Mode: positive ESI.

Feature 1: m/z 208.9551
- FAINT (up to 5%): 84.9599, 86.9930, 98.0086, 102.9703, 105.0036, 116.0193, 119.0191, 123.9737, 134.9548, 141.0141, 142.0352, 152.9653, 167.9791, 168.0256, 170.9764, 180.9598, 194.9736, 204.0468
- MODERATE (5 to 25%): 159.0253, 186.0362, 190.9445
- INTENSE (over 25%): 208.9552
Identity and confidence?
Precursor loses H2O to 190.9445, C2H2O3 to 134.9548. Eluted at 35 s.

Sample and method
Source given for the study: Ocean Environmental Samples
Acquired on: Q Exactive
Method: Q Exactive LC-MS
Study: 220420 PlumesBlooms EnvMetabOrbi
